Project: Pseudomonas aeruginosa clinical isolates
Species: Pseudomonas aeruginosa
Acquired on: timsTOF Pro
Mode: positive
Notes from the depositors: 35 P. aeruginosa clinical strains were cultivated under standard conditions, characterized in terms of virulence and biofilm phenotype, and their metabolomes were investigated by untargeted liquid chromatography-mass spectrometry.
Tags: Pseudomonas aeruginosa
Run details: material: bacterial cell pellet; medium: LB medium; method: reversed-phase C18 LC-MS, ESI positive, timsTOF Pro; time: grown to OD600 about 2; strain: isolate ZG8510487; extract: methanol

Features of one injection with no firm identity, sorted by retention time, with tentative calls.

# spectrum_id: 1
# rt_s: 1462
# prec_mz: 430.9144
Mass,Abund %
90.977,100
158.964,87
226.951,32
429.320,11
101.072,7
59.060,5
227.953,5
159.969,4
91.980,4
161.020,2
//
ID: Reads as salt cluster ion (C6H6O12Na7+). Confidence 0.84.

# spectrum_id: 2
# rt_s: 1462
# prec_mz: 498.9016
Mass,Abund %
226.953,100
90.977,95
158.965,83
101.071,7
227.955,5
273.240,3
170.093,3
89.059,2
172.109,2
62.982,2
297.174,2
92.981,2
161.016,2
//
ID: Reads as salt cluster ion (C7H3O10F6Na6+). Confidence 0.96.

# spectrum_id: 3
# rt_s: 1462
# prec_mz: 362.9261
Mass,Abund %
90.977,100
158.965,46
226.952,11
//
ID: Reads as salt cluster ion (C5H5O10Na6+). Confidence 0.94.

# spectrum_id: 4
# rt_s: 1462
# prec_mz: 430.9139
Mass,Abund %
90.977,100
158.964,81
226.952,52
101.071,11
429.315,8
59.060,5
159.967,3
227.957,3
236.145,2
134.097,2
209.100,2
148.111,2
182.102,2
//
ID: Reads as salt cluster ion (C6H6O12Na7+). Confidence 0.84.

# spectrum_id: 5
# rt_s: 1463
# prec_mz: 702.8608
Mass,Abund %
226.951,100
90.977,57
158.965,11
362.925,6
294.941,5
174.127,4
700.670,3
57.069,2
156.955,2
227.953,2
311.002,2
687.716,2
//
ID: Reads as salt cluster ion (C7H14O21P2Na9+). A better scan would help confirm this. Confidence 0.68.

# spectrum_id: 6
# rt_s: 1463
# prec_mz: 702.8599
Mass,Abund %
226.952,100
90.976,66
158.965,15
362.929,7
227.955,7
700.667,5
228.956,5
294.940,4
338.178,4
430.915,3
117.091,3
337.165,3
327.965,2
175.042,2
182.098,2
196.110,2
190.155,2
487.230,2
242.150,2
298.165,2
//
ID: Reads as salt cluster ion (C7H14O21P2Na9+). A better scan would help confirm this. Confidence 0.77.

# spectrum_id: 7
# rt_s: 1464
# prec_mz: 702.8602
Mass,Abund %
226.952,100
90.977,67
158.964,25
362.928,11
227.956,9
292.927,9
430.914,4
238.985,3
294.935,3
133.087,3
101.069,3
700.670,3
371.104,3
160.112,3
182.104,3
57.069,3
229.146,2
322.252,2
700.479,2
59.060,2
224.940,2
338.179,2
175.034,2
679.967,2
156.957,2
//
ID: Reads as salt cluster ion (C7H14O21P2Na9+). A better scan would help confirm this. Confidence 0.74.

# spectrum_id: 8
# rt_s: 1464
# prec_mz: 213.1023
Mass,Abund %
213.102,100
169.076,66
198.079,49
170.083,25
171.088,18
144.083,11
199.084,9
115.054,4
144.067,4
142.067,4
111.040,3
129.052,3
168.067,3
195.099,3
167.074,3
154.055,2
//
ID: Tentatively Harmine, COc1ccc2c(c1)[nH]c1c(C)nccc12 or a related isomer (C13H12N2O, [M+H]+). A better scan would help confirm this. Confidence 0.59.
Possible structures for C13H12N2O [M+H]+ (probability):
Harmine, COc1ccc2c(c1)[nH]c1c(C)nccc12: 0.39
6-Methoxyharman, COc1ccc2[nH]c3c(C)nccc3c2c1: 0.15
not listed: 0.46
Peak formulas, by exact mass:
213.102 C13H13N2O+ precursor
198.079 C12H10N2O+•
170.083 C11H10N2+•
169.076 C11H9N2+ (loss of C2H4O)
115.054 C9H7+ (loss of C4H6N2O)

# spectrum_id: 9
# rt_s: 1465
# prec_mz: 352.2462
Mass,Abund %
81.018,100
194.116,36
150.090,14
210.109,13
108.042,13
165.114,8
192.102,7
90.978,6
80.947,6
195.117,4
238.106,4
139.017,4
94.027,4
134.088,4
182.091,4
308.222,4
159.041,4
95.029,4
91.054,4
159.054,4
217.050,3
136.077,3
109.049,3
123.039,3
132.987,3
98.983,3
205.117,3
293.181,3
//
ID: Ion C18H35NNaO4+, likely [M+Na]+ of C18H35NO4; structure open. Confidence 0.73.
Possible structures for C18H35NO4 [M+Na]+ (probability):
CCCCCCCCC1OOC(CCCCCCCC(N)=O)O1 (in silico): 0.19
not listed: 0.81
Peak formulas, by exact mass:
194.116 C9H17NNaO2+
150.090 C7H13NNaO+
108.042 C4H7NNaO+
81.018 CH5O4+

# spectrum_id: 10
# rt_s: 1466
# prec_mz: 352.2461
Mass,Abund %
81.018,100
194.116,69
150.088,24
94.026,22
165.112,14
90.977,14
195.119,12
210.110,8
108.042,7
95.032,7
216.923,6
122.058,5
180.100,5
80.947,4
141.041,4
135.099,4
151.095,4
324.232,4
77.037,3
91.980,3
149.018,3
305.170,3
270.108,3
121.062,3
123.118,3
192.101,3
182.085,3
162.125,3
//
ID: Ion C18H35NNaO4+, likely [M+Na]+ of C18H35NO4; structure open. Confidence 0.75.
Possible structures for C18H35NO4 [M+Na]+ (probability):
CCCCCCCCC1OOC(CCCCCCCC(N)=O)O1 (in silico): 0.19
not listed: 0.81
Peak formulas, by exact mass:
210.110 C9H17NNaO3+
194.116 C9H17NNaO2+
180.100 C8H15NNaO2+
165.112 C7H17O4+
150.088 C7H13NNaO+
122.058 C5H9NNaO+
108.042 C4H7NNaO+
94.026 C3H5NNaO+
81.018 CH5O4+

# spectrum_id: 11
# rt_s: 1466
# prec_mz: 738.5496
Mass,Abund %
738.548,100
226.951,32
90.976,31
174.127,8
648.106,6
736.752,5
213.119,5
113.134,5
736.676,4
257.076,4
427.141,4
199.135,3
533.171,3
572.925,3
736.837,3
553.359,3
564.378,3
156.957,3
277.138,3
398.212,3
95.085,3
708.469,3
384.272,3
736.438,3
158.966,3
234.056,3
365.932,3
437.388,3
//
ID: By mass alone: 174.127 C12H16N+, 95.085 C7H11+.

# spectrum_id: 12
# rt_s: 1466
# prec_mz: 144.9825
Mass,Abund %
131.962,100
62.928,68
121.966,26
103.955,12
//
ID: Reads as inorganic or metal-containing ion. Confidence 0.80.

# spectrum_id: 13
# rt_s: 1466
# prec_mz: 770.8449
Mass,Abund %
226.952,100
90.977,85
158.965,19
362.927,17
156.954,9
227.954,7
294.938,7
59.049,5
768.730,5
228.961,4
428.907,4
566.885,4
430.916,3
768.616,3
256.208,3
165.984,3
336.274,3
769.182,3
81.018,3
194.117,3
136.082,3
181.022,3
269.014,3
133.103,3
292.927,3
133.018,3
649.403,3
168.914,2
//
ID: Reads as salt cluster ion (C8H15O23P2Na10+). Confidence 0.74.

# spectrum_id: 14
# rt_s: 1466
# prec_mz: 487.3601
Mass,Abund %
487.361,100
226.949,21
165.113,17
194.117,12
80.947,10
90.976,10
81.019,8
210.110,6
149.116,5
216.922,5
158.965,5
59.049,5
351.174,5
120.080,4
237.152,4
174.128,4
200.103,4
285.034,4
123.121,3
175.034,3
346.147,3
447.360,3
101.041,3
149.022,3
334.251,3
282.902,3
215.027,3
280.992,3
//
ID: By mass alone: 174.128 C12H16N+, 59.049 C3H7O+.

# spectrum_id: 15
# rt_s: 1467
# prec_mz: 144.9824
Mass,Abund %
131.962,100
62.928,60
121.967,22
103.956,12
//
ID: Reads as inorganic or metal-containing ion. Confidence 0.80.

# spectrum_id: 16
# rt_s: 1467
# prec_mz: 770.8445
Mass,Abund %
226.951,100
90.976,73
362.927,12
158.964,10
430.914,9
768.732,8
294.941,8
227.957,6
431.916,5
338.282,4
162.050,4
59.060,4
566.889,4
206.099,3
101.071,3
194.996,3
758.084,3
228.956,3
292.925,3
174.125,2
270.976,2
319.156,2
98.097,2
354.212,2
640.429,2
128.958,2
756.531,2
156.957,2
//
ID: Reads as salt cluster ion (C8H15O23P2Na10+). Confidence 0.74.

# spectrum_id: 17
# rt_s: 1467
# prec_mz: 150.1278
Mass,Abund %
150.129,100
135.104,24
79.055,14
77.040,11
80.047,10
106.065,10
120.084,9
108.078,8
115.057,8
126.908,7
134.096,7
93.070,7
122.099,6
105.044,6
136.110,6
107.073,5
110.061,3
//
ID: The ion is C10H16N+. A better scan would help confirm this. Confidence 0.97.
Peak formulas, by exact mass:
150.129 C10H16N+ precursor
135.104 C9H13N+•
134.096 C9H12N+ (loss of CH4)
107.073 C7H9N+•
106.065 C7H8N+ (loss of C3H8)
93.070 C7H9+ (loss of C3H7N)
79.055 C6H7+ (loss of C4H9N)
77.040 C6H5+ (loss of C4H11N)

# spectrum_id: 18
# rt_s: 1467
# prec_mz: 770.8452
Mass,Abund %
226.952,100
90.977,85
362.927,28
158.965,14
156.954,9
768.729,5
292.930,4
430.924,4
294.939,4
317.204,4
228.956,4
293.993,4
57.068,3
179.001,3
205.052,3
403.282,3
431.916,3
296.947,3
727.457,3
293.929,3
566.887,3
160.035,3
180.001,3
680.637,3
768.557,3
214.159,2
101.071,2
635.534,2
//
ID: Reads as salt cluster ion (C8H15O23P2Na10+). Confidence 0.74.

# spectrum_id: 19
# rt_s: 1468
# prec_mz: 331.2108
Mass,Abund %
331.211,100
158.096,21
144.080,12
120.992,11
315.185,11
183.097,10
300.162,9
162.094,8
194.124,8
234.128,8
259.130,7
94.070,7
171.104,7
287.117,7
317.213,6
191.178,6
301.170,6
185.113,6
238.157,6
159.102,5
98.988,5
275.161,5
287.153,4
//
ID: By mass alone: 144.080 C10H10N+.
